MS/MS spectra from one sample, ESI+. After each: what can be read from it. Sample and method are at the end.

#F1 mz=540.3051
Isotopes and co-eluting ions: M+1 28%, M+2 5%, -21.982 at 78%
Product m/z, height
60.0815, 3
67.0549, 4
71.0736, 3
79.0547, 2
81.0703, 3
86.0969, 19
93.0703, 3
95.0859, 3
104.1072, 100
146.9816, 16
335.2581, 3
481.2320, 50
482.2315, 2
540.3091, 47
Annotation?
C26H48NNaO7P+; most likely C26H48NO7P as [M+Na]+. No structure assigned. Class: Glycerophospholipids. Estimated probability 0.98. RT = 525 s CE 40.
Fragment ions: 86.0969 C5H12N+ | 104.1072 C5H14NO+ | 146.9816 C2H5NaO4P+ | 481.2320 C23H39NaO7P+ | 540.3091 C26H48NNaO7P+ precursor

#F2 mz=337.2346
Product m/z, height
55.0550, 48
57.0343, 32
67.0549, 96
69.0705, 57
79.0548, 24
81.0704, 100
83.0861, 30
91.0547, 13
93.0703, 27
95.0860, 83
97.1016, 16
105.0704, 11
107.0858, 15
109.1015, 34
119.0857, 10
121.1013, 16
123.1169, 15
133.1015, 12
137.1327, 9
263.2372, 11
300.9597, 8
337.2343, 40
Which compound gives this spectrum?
Tentative composition C18H34NaO4+. Estimated probability 0.53. The spectrum may be mixed. RT = 529 s CE 40.
Fragment ions: 55.0550 C4H7+ | 57.0343 C3H5O+ | 67.0549 C5H7+ | 69.0705 C5H9+ | 79.0548 C6H7+ | 81.0704 C6H9+ | 83.0861 C6H11+ | 91.0547 C7H7+ | 93.0703 C7H9+ | 95.0860 C7H11+ | 97.1016 C7H13+ | 105.0704 C8H9+ | 107.0858 C8H11+ | 109.1015 C8H13+ | 119.0857 C9H11+ | 121.1013 C9H13+ | 123.1169 C9H15+ | 133.1015 C10H13+ | 137.1327 C10H17+ | 263.2372 C18H31O+ | 337.2343 C18H34NaO4+ precursor

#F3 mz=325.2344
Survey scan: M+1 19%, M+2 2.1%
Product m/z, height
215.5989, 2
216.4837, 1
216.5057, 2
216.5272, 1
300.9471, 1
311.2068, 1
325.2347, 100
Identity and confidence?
Composition C17H34NaO4+; not identified further. This ion alone may not settle the call. RT = 534 s CE 40.

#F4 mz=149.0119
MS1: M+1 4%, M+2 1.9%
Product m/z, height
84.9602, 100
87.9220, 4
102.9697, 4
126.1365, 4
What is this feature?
Likely inorganic or metal-containing ion. Estimated probability 0.65. RT = 535 s CE 40.

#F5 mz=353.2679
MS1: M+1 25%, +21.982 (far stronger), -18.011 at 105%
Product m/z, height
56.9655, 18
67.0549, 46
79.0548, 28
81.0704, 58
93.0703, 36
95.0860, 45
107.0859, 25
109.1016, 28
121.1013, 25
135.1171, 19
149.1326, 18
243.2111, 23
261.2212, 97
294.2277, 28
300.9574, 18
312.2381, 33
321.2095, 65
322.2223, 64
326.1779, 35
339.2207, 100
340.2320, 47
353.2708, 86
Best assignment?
Tentative composition C21H37O4+. Estimated probability 0.88. RT = 535 s CE 40.
Fragment ions: 67.0549 C5H7+ | 79.0548 C6H7+ | 81.0704 C6H9+ | 93.0703 C7H9+ | 95.0860 C7H11+ | 107.0859 C8H11+ | 109.1016 C8H13+ | 121.1013 C9H13+ | 135.1171 C10H15+ | 149.1326 C11H17+ | 243.2111 C18H27+ | 261.2212 C18H29O+ | 353.2708 C21H37O4+ precursor

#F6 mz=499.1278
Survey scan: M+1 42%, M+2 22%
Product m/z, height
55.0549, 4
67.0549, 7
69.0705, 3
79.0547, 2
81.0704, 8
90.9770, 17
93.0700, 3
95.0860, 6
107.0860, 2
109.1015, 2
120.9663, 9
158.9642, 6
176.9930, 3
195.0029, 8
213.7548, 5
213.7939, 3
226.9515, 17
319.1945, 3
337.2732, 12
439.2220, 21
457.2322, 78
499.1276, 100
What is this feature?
Fragments with one fitting formula: 95.0860 C7H11+, 81.0704 C6H9+, 67.0549 C5H7+, 55.0549 C4H7+. Formula: undetermined. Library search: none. RT = 537 s CE 40.

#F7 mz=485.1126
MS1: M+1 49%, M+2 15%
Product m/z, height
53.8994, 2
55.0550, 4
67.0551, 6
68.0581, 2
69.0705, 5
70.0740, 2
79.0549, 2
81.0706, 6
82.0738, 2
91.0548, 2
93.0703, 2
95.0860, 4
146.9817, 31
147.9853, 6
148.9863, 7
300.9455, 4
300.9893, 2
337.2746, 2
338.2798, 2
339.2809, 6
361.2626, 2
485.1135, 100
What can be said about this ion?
Fragments with one fitting formula: 95.0860 C7H11+, 93.0703 C7H9+, 91.0548 C7H7+, 81.0706 C6H9+, 79.0549 C6H7+, 69.0705 C5H9+, 67.0551 C5H7+, 55.0550 C4H7+. Formula: undetermined. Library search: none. RT = 538 s CE 40.

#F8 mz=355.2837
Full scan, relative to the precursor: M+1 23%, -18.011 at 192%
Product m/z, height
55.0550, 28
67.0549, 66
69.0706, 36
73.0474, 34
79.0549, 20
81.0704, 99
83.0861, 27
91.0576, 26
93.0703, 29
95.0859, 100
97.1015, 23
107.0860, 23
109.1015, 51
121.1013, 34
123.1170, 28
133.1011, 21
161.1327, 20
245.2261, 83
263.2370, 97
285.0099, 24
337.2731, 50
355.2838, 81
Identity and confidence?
C21H39O4+; most likely C21H38O4 as [M+H]+. No structure assigned. Estimated probability 0.96. RT = 540 s CE 40.
Fragment ions: 55.0550 C4H7+ | 67.0549 C5H7+ | 69.0706 C5H9+ | 79.0549 C6H7+ | 81.0704 C6H9+ | 83.0861 C6H11+ | 93.0703 C7H9+ | 95.0859 C7H11+ | 97.1015 C7H13+ | 107.0860 C8H11+ | 109.1015 C8H13+ | 121.1013 C9H13+ | 123.1170 C9H15+ | 133.1011 C10H13+ | 161.1327 C12H17+ | 245.2261 C18H29+ | 263.2370 C18H31O+ | 337.2731 C21H37O3+ | 355.2838 C21H39O4+ precursor

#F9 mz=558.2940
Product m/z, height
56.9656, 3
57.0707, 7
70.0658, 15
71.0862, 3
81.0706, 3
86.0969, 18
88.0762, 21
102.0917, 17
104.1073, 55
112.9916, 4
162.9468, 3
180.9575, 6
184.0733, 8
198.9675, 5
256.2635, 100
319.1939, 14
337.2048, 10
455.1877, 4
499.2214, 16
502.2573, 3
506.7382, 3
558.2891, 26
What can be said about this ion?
Fragments with one fitting formula: 104.1073 C5H14NO+, 102.0917 C5H12NO+, 88.0762 C4H10NO+, 86.0969 C5H12N+, 70.0658 C4H8N+, 57.0707 C4H9+. Formula: undetermined. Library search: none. The spectrum may be mixed. RT = 555 s CE 40.

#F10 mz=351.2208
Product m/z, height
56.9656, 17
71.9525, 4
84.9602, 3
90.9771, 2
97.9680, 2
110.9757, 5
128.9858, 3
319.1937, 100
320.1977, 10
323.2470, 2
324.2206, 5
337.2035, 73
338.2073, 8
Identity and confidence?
Ranked ion formulas (unconfirmed): C17H35O5S+ (51% of fragment height). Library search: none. RT = 567 s CE 40.

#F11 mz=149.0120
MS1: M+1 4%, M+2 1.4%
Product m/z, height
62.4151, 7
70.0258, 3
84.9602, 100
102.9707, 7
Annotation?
Probably not a sample metabolite as such: calcium adduct ion, CaC3H9O4+. A better scan would help confirm this. Estimated probability 0.94. RT = 570 s CE 40.

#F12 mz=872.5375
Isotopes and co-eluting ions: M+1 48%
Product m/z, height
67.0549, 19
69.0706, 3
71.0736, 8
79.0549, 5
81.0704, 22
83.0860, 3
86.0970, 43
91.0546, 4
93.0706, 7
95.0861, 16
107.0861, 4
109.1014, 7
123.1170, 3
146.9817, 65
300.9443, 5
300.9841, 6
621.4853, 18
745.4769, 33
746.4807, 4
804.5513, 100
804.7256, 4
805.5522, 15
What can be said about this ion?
Fragments with one fitting formula: 109.1014 C8H13+, 95.0861 C7H11+, 93.0706 C7H9+, 86.0970 C5H12N+, 81.0704 C6H9+, 79.0549 C6H7+, 67.0549 C5H7+. Formula: undetermined. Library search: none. RT = 571 s CE 40.

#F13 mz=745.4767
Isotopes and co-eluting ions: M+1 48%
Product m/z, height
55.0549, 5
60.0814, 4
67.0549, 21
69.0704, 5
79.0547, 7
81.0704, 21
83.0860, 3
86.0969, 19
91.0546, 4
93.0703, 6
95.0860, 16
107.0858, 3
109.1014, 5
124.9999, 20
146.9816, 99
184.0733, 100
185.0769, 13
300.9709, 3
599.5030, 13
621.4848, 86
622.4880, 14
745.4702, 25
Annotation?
Fragments with one fitting formula: 109.1014 C8H13+, 95.0860 C7H11+, 93.0703 C7H9+, 86.0969 C5H12N+, 81.0704 C6H9+, 79.0547 C6H7+, 69.0704 C5H9+, 67.0549 C5H7+, 55.0549 C4H7+. Formula: undetermined. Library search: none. RT = 571 s CE 40.

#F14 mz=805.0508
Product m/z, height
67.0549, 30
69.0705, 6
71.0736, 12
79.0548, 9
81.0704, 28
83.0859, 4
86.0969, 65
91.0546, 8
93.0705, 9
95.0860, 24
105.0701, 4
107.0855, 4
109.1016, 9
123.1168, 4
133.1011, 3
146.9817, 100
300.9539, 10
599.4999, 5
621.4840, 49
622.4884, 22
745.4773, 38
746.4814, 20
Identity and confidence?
Fragments with one fitting formula: 109.1016 C8H13+, 95.0860 C7H11+, 93.0705 C7H9+, 91.0546 C7H7+, 86.0969 C5H12N+, 81.0704 C6H9+, 79.0548 C6H7+, 69.0705 C5H9+, 67.0549 C5H7+. Formula: undetermined. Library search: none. The spectrum may be mixed. RT = 572 s CE 40.

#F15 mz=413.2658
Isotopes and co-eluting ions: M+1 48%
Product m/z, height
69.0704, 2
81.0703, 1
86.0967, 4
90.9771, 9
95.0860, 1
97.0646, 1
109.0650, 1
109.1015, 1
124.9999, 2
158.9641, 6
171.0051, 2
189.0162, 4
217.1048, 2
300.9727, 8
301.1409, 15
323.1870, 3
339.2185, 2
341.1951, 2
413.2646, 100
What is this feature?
Fragments with one fitting formula: 109.1015 C8H13+, 95.0860 C7H11+, 86.0967 C5H12N+, 81.0703 C6H9+, 69.0704 C5H9+. Formula: undetermined. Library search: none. RT = 580 s CE 40.

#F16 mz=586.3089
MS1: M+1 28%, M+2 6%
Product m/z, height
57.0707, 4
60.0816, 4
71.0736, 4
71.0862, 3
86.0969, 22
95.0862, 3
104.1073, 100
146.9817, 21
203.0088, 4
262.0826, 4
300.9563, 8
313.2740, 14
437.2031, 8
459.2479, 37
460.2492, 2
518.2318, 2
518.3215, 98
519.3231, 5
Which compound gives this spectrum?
Fragments with one fitting formula: 104.1073 C5H14NO+, 86.0969 C5H12N+. Formula: undetermined. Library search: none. RT = 582 s CE 40.

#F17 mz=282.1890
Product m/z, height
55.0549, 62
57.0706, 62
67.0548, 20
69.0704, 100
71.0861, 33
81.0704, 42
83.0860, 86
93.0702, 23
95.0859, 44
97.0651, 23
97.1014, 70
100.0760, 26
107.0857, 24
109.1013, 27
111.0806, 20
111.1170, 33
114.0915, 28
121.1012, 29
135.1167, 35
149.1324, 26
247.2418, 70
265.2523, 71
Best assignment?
Fragments with one fitting formula: 149.1324 C11H17+, 135.1167 C10H15+, 121.1012 C9H13+, 111.1170 C8H15+, 109.1013 C8H13+, 107.0857 C8H11+, 100.0760 C5H10NO+, 97.1014 C7H13+, 97.0651 C6H9O+, 95.0859 C7H11+, 93.0702 C7H9+, 83.0860 C6H11+, 81.0704 C6H9+, 71.0861 C5H11+, 69.0704 C5H9+, 67.0548 C5H7+, 57.0706 C4H9+, 55.0549 C4H7+. Formula: undetermined. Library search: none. The spectrum may be mixed. RT = 592 s CE 40.

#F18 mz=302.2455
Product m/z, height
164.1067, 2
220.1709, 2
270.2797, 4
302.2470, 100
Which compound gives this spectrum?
Composition C18H33NNaO+; not identified further. This ion alone may not settle the call. The spectrum may be mixed. RT = 621 s CE 40.

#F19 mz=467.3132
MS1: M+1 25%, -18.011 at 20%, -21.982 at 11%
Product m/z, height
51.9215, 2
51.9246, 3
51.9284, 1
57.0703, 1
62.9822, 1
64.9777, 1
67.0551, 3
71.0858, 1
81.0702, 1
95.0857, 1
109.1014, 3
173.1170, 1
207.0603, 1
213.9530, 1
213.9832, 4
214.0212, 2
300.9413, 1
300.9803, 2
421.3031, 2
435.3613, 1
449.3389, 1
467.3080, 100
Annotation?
Fragments with one fitting formula: 109.1014 C8H13+, 95.0857 C7H11+, 81.0702 C6H9+, 71.0858 C5H11+, 67.0551 C5H7+, 57.0703 C4H9+. Formula: undetermined. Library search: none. RT = 622 s CE 40.

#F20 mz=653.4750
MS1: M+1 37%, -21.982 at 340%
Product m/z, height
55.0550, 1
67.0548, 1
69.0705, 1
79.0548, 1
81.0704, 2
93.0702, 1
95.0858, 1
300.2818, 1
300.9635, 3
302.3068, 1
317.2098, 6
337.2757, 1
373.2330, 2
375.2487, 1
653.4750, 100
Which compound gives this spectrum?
Tentative composition C39H66NaO6+. RT = 623 s CE 40.
Fragment ions: 55.0550 C4H7+ | 67.0548 C5H7+ | 69.0705 C5H9+ | 79.0548 C6H7+ | 81.0704 C6H9+ | 93.0702 C7H9+ | 95.0858 C7H11+ | 317.2098 C18H30NaO3+ | 337.2757 C21H37O3+ | 653.4750 C39H66NaO6+ precursor

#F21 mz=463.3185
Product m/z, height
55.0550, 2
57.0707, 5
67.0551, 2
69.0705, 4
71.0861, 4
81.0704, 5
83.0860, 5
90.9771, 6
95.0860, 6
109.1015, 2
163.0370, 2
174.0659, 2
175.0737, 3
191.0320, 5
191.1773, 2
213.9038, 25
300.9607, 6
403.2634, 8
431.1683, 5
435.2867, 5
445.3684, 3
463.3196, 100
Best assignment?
Fragments with one fitting formula: 109.1015 C8H13+, 95.0860 C7H11+, 83.0860 C6H11+, 81.0704 C6H9+, 71.0861 C5H11+, 69.0705 C5H9+, 67.0551 C5H7+, 57.0707 C4H9+, 55.0550 C4H7+. Formula: undetermined. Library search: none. The spectrum may be mixed. RT = 625 s CE 40.

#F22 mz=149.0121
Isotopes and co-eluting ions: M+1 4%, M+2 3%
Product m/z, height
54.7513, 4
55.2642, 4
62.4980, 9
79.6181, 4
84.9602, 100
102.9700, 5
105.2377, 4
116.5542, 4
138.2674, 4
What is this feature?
Probably not a sample metabolite as such: calcium adduct ion, CaC3H9O4+. Estimated probability 0.96. RT = 627 s CE 40.

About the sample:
Source: Triticum aestivum
Mass spectrometer: Thermo Q Exactive HF-X Orbitrap
Method: positive polarity, C18
Strain: Zhengmai 7698
Extract: 80% methanol
Material: grain
This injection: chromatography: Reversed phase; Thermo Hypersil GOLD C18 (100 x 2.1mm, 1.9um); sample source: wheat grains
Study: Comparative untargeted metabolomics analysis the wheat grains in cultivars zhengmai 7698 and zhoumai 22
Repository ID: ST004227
